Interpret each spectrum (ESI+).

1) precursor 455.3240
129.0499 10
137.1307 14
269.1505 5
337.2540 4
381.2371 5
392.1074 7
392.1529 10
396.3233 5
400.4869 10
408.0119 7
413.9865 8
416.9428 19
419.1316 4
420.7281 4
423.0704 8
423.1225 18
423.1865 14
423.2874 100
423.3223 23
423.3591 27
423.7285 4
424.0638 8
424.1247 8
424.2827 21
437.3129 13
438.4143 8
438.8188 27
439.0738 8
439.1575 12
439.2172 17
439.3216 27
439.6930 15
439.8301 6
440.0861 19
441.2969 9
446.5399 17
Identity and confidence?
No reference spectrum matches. No confident formula. Mass differences fit H2O to 437.3129, CH5N to 424.2827. Elutes at 17.9 min.

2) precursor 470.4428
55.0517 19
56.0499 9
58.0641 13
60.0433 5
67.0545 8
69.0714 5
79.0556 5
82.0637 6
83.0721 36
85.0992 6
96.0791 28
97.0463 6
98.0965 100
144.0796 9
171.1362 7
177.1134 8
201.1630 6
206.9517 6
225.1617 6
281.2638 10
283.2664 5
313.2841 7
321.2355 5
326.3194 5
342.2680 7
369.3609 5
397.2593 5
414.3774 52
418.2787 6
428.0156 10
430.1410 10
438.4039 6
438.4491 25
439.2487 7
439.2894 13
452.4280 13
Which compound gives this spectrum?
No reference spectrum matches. No confident formula. Mass differences fit C4H8 to 414.3774. Small ions: 98.0965 C6H12N+, 67.0545 C5H7+, 60.0433 C2H6NO+, 58.0641 C3H8N+, 56.0499 C3H6N+. Elutes at 17.9 min.

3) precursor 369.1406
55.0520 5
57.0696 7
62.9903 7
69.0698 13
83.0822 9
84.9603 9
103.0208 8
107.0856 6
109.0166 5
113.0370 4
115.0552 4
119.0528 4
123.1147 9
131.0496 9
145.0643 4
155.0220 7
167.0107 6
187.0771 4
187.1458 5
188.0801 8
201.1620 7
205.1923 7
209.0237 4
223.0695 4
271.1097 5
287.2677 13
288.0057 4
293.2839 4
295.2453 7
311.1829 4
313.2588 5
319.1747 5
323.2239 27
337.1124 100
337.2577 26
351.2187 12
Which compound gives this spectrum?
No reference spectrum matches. No confident formula. Mass differences fit CH4O to 337.1124. Small ions: 107.0856 C8H11+, 69.0698 C5H9+, 57.0696 C4H9+. Elutes at 17.9 min.

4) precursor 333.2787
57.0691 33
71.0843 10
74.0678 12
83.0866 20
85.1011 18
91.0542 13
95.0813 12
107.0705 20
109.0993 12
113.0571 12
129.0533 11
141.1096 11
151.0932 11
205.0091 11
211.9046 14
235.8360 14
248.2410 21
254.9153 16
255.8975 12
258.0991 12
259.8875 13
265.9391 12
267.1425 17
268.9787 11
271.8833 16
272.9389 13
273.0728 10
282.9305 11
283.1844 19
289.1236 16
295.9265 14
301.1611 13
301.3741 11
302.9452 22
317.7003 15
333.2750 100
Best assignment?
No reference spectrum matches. No confident formula. Small ions: 107.0705 C4H11O3+, 91.0542 C7H7+, 85.1011 C6H13+, 83.0866 C6H11+, 57.0691 C4H9+. Elutes at 18.0 min.

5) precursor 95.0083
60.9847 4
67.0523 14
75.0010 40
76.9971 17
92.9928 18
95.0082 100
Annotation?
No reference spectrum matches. No confident formula. Mass differences fit H2O to 76.9971, HF to 75.0010. Elutes at 18.0 min.

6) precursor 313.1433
57.0309 6
57.0694 15 C4H9+
67.0553 8 C5H7+
69.0698 6 C5H9+
71.0857 3
81.0688 7 C6H9+
83.0869 4
84.9594 6
85.1008 13 C6H13+
91.0538 100 C7H7+
92.0596 6
95.0848 12 C7H11+
99.0598 6
113.0775 5
119.0011 4
121.0976 3
134.9419 6
136.1182 4
139.1442 4
147.1117 3
149.0228 30 C8H5O3+ (loss of C11H16O)
149.0995 2
151.0449 4
165.1555 3
169.1189 5
184.1195 3
186.8582 4
208.9515 2
236.8809 4
237.1427 6
240.8926 4
244.9689 3
249.0076 3
274.9607 4
275.1250 3
276.9076 3
What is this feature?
Tentatively Benzyl butyl phthalate, CCCCOC(=O)c1ccccc1C(=O)OCc1ccccc1 or a related isomer (C19H20O4, [M+H]+). (p = 0.61). Elutes at 18.0 min.
Candidates for C19H20O4 [M+H]+, with the chance of each: Benzyl butyl phthalate, CCCCOC(=O)c1ccccc1C(=O)OCc1ccccc1, p=0.61; 2-(1-phenylpentoxycarbonyl)benzoic acid, CCCCC(OC(=O)c1ccccc1C(=O)O)c1ccccc1, p=0.04; 4-O-benzyl 1-O-butyl benzene-1,4-dicarboxylate, CCCCOC(=O)c1ccc(C(=O)OCc2ccccc2)cc1, p=0.03; not listed, p=0.32

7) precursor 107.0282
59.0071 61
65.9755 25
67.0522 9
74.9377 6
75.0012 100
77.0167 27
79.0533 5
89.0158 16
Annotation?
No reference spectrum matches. No confident formula. Mass differences fit CH2O to 77.0167, CH4O to 75.0012. Elutes at 18.0 min.

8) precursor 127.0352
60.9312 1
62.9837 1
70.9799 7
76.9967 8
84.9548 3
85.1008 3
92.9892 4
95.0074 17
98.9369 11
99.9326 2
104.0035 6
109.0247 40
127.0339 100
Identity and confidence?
Probably not a sample metabolite as such: magnesium adduct ion, MgC3H7N2O2+. This scan alone may not settle the call. (p = 0.54). Elutes at 18.0 min.

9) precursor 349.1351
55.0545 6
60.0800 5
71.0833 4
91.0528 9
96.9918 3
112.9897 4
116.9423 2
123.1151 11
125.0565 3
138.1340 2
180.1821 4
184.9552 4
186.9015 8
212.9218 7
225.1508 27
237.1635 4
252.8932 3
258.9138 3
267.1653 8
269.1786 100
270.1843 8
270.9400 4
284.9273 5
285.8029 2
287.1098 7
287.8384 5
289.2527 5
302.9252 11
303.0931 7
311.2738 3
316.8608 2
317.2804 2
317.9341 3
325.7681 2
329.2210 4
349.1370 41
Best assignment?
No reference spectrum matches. No confident formula. Mass differences fit SO3 to 269.1786. Small ions: 55.0545 C4H7+. Elutes at 18.0 min.

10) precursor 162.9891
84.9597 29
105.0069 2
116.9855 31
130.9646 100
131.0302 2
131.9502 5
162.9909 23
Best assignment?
Reads as inorganic or metal-containing ion. (p = 0.80). Elutes at 18.2 min.

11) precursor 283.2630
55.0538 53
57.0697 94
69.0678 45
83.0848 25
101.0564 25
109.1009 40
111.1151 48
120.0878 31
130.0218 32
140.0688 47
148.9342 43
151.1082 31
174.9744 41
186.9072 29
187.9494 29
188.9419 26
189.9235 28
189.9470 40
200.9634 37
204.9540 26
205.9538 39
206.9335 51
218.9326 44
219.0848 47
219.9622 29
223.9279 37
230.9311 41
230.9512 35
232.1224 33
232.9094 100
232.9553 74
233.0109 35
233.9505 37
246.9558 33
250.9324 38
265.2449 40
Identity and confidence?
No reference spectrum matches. No confident formula. Small ions: 83.0848 C6H11+, 57.0697 C4H9+, 55.0538 C4H7+. Elutes at 18.2 min.

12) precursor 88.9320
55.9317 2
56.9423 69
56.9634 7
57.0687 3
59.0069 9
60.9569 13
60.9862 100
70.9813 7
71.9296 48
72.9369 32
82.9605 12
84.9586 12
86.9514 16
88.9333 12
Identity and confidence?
Reads as inorganic or metal-containing ion. (p = 0.80). Elutes at 18.4 min.

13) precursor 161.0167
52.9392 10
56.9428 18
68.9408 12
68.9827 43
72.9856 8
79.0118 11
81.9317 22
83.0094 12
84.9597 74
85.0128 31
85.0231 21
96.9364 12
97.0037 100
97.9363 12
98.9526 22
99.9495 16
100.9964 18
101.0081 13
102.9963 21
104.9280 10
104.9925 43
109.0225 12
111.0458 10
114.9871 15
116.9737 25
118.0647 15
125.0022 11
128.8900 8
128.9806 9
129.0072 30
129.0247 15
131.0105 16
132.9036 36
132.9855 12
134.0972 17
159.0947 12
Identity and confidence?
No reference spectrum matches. No confident formula. Mass differences fit C2H4 to 132.9855. Elutes at 18.4 min.

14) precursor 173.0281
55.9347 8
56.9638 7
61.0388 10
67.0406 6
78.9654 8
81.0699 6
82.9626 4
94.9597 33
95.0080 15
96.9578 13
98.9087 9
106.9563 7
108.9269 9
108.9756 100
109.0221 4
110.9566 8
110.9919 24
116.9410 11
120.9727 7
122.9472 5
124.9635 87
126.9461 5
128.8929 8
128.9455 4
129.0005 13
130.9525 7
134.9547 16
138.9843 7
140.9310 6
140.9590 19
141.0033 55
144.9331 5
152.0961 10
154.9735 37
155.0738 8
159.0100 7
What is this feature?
Reads as inorganic or metal-containing ion. (p = 0.80). Elutes at 18.7 min.

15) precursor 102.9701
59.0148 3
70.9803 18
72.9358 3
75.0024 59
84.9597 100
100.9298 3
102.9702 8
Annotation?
Reads as inorganic or metal-containing ion. (p = 0.80). Elutes at 18.7 min.

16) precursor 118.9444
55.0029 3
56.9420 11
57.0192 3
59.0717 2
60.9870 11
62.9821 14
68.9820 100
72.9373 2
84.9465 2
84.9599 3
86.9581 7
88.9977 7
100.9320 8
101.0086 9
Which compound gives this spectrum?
Reads as inorganic or metal-containing ion. (p = 0.80). Elutes at 19.0 min.

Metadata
Mass spectrometer: 6545 Q-TOF LC/MS
Run type: blank
Data set: Untargeted metabolomics of mice BALF (treatment of ARDS with EVs)
Repository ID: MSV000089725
